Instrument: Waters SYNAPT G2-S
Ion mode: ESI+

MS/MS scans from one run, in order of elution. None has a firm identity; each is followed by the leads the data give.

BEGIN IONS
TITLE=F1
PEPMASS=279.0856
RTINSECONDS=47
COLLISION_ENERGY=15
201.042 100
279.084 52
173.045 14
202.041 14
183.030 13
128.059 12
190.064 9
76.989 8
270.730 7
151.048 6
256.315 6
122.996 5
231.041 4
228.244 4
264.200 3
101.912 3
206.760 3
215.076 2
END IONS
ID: Reads as iron adduct ion (FeC14H23S+). Estimated probability 0.65.

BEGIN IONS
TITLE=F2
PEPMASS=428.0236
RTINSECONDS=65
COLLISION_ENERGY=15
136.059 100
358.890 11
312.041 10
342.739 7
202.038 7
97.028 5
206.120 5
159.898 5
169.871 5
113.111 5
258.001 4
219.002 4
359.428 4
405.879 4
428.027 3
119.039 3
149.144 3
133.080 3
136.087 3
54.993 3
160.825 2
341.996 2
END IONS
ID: Ion formula probably C10H15N5O10PS+. Estimated probability 0.60.
Possible structures for C10H14N5O10PS [M+H]+ (probability): Adenosine 5'-phosphosulfate, Nc1ncnc2c1ncn2C1OC(COP(=O)(O)OS(=O)(=O)O)C(O)C1O: 0.36; Nc1ncnc2c1ncn2C1OC(COS(=O)(=O)OP(=O)(O)O)C(O)C1O: 0.05; other: 0.59
Peak assignments: 428.027 precursor; 136.059 C4H10NO4+; 97.028 C5H5O2+

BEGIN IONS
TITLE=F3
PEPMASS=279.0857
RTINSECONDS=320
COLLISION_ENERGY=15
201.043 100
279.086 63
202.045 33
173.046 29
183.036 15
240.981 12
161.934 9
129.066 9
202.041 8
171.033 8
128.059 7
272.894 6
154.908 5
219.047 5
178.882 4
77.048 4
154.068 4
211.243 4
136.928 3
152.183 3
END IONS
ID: Reads as iron adduct ion (FeC14H23S+). Estimated probability 0.65.

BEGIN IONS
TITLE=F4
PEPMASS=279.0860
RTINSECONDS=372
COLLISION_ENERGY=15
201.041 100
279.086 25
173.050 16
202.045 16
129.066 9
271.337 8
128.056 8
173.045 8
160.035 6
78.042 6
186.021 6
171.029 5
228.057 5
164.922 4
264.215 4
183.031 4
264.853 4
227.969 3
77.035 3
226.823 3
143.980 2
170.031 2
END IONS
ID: Reads as iron adduct ion (FeC14H23S+). Estimated probability 0.65.

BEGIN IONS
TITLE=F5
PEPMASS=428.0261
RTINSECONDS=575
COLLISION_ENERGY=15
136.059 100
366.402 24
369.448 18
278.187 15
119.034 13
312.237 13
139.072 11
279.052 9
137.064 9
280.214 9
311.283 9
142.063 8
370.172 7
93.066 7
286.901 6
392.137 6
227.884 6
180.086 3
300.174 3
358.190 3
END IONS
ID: Ion formula probably C10H15N5O10PS+. Estimated probability 0.60.
Possible structures for C10H14N5O10PS [M+H]+ (probability): Adenosine 5'-phosphosulfate, Nc1ncnc2c1ncn2C1OC(COP(=O)(O)OS(=O)(=O)O)C(O)C1O: 0.36; Nc1ncnc2c1ncn2C1OC(COS(=O)(=O)OP(=O)(O)O)C(O)C1O: 0.04; other: 0.60
Peak assignments: 286.901 C3N2O10PS+; 136.059 C4H10NO4+; 93.066 C2H9N2O2+

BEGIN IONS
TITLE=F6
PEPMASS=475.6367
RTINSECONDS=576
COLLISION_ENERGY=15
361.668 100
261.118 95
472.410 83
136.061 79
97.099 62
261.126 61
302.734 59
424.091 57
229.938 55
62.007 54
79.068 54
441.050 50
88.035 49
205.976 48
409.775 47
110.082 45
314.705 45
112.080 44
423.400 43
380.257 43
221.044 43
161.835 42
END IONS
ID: Reads as multiply charged ion. This ion alone may not settle the call. Estimated probability 0.90.

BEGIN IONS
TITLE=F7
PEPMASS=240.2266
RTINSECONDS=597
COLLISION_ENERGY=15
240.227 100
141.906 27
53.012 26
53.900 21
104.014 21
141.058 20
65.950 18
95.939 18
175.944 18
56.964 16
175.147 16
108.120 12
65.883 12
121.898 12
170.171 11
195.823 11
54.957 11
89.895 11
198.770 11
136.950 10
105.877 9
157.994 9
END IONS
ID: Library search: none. No confident formula.

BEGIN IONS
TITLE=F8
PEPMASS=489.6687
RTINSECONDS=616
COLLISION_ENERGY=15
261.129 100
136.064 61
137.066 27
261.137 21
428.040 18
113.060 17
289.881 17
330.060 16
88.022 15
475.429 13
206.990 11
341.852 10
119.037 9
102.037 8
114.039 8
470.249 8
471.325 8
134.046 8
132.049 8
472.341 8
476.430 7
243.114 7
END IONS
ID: Reads as multiply charged ion. This ion alone may not settle the call. Estimated probability 0.90.

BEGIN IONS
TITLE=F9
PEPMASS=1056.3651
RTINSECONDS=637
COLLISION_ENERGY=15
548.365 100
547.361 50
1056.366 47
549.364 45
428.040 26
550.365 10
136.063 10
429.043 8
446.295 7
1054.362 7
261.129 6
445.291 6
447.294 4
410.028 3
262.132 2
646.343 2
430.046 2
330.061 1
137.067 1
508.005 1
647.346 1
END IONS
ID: Ion formula probably C41H69N7O17P3S+. Some main peaks are unassigned, so the spectrum may be mixed.

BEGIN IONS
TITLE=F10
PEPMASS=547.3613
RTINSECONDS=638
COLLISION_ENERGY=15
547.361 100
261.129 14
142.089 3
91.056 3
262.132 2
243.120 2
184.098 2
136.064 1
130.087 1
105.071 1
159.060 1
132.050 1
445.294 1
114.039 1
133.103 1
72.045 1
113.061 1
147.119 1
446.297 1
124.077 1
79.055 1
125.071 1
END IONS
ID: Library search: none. No confident formula.

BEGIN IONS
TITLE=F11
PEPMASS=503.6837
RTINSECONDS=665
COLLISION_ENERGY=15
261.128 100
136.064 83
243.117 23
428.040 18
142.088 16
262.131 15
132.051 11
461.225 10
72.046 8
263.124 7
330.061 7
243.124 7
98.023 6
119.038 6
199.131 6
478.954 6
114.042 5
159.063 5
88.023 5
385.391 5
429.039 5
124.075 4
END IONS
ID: Reads as multiply charged ion. This ion alone may not settle the call. Estimated probability 0.90.

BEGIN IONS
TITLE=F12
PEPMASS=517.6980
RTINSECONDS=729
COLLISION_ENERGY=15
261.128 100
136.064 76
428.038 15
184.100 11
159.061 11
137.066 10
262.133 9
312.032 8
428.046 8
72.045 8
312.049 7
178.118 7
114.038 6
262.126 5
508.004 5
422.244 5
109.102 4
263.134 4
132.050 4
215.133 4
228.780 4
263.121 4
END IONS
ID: Reads as multiply charged ion. This ion alone may not settle the call. Estimated probability 0.90.

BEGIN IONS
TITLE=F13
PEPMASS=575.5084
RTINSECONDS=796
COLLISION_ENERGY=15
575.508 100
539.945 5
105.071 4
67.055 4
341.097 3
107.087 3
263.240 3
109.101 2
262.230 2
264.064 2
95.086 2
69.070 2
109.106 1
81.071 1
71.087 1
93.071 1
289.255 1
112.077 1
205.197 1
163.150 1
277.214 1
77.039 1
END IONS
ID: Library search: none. No confident formula.

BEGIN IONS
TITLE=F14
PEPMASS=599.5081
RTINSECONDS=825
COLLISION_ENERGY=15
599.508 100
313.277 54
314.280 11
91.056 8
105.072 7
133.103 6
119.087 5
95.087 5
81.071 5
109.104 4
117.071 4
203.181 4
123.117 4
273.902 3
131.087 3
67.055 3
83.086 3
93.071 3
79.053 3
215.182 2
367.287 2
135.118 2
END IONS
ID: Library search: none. No confident formula.

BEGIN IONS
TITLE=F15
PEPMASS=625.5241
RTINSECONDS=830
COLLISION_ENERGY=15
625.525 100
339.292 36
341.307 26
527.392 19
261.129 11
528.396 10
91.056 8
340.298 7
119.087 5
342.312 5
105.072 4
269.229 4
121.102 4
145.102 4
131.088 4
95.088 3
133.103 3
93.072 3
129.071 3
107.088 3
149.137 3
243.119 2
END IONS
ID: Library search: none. No confident formula.

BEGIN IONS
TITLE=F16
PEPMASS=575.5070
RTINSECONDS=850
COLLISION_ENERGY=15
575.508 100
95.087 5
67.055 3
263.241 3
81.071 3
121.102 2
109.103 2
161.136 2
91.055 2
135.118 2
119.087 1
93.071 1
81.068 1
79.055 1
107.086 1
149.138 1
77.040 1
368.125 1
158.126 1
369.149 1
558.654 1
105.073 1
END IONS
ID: Ion formula probably C37H67O4+. A better scan would help confirm this. Estimated probability 0.74.
Peak assignments: 575.508 precursor; 135.118 C10H15+; 121.102 C9H13+; 107.086 C8H11+; 95.087 C7H11+; 93.071 C7H9+; 91.055 C7H7+; 81.071 C6H9+; 81.068 C6H9+; 79.055 C6H7+; 77.040 C6H5+; 67.055 C5H7+

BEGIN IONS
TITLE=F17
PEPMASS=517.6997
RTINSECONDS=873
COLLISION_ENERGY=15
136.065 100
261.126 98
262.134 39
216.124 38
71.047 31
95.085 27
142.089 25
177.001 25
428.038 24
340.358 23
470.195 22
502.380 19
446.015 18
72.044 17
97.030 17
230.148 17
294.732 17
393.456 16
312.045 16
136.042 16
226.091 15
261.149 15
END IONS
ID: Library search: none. No confident formula.

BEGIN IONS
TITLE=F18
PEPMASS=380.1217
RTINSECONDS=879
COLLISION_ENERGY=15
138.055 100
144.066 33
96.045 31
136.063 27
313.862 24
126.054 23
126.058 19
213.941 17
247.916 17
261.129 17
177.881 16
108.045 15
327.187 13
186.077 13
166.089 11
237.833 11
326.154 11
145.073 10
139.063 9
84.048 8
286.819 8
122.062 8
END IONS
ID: Likely formula C14H21NO11 ([M+H]+, ion C14H22NO11+). Class: Organooxygen compounds. A better scan would help confirm this. Estimated probability 0.83.
Possible structures (probability): CC(=O)NC1C(O)OC(CO)C(O)C1OC1OC(C(=O)O)=CC(O)C1O as [M+H]+: 0.25; CC(=O)NC1C(O)OC(CO)C(OC2OC(C(=O)O)=CC(O)C2O)C1O as [M+H]+: 0.16; beta-GlcpA-(1->3)-GalpNAc, CC(=O)NC1C(O)OC(CO)C(O)C1OC1OC(C(=O)O)C(O)C(O)C1O as [M+H-H2O]+: 0.05; other: 0.54
Peak assignments: 186.077 C8H12NO4+; 144.066 C6H10NO3+; 138.055 C7H8NO2+; 126.054 C6H8NO2+; 108.045 C6H6NO+; 96.045 C5H6NO+

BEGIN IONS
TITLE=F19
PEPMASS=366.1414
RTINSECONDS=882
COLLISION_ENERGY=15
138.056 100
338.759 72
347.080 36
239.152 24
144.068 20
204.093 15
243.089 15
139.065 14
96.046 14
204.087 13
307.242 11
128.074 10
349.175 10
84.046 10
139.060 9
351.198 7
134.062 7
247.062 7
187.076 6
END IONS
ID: Ion formula probably C14H24NO10+. A better scan would help confirm this. Some main peaks are unassigned, so the spectrum may be mixed.
